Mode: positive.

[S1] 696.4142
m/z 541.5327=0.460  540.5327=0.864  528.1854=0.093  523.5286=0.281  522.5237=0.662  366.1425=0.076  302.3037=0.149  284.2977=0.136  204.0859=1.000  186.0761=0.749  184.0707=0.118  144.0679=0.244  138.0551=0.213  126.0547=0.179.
Fragments with one fitting formula: 138.0551 C7H8NO2+, 126.0547 C6H8NO2+. Elutes at 7.7 min.

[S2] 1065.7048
m/z 521.5085=0.107  520.5119=0.447  504.4999=0.048  503.4997=0.041  502.4979=0.088(C34H64NO+)  366.1361=0.130(C24H18N2O2+•)  265.2717=0.058  264.2683=0.376(C18H34N+)  205.0906=0.054  204.0868=1.000(C8H14NO5+)  186.0777=0.191  184.0785=0.049  150.0576=0.044  138.0559=0.059.
[M+H]+ of C54H100N2O18; a weak lead is CCCCCCCCCCCCCC=CC(O)C(COC1OC(CO)C(OC2OC(CO)C(O)C(OC3OC(CO)C(O)C(O)C3NC(C)=O)C2O)C(O)C1O)NC(=O)CCCCCCCCCCCCCCC or something close to it. Class: Sphingolipids. Confidence 0.53. Elutes at 8.0 min.
Ranked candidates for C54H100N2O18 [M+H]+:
  CCCCCCCCCCCCCC=CC(O)C(COC1OC(CO)C(OC2OC(CO)C(O)C(OC3OC(CO)C(O)C(O)C3NC(C)=O)C2O)C(O)C1O)NC(=O)CCCCCCCCCCCCCCC: 18%
  GA2 d18:1/16:0, CCCCCCCCCCCCCC=CC(O)C(COC1OC(CO)C(OC2OC(CO)C(OC3OC(CO)C(O)C(O)C3NC(C)=O)C(O)C2O)C(O)C1O)NC(=O)CCCCCCCCCCCCCCC: 17%
  none of these: 65%

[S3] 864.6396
m/z 541.5321=0.105  540.5341=0.432(C34H70NO3+)  524.5272=0.093  523.5260=0.384  522.5248=1.000(C34H68NO2+)  521.5188=0.115  520.5095=0.200(C34H66NO2+)  302.3055=0.113(C18H40NO2+)  284.2943=0.230(C18H38NO+)  266.2791=0.128  265.2715=0.176  264.2669=0.532  256.2657=0.253  184.0739=0.160(C9H12O4+•).
Best ion formula, uncertain: C46H90NO13+. This spectrum alone may not be enough to confirm it. Confidence 0.71. Elutes at 8.4 min.

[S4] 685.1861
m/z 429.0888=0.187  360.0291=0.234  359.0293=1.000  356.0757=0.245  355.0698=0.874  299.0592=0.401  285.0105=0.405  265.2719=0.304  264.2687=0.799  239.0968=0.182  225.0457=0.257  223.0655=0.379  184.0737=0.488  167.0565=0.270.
Likely siloxane background ion. Confidence 0.95. Elutes at 8.5 min.

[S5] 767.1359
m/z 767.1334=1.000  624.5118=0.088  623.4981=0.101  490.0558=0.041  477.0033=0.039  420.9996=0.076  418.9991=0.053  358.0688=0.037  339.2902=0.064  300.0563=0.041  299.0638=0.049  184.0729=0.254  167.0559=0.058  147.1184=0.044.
Fragments with one fitting formula: 167.0559 C6H7N4O2+. Elutes at 8.8 min.

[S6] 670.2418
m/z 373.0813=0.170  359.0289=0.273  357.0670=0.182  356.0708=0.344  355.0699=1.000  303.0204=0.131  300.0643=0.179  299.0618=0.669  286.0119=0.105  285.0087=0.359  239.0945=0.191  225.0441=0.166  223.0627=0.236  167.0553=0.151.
Likely siloxane background ion. Confidence 0.95. Elutes at 9.0 min.

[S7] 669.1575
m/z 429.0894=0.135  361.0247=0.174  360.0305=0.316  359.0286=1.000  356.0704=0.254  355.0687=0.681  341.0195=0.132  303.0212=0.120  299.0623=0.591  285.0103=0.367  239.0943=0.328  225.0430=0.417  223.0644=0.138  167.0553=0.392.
Likely siloxane background ion. Confidence 0.95. Elutes at 9.1 min.

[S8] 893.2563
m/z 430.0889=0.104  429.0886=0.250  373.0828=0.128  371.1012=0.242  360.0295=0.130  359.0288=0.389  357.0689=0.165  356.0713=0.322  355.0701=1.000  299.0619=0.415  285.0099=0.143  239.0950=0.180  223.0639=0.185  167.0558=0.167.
Likely siloxane background ion. Confidence 0.95. Elutes at 9.2 min.

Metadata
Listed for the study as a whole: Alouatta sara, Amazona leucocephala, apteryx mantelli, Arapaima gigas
Mass spectrometer: maXis
Run details: material: gall bladder; order: ciconiiformes; extract: methanol (100%); method: positive ESI, C18, maXis qTOF
Title: BileAcid - AnimalExtracts 88 positive
Accession: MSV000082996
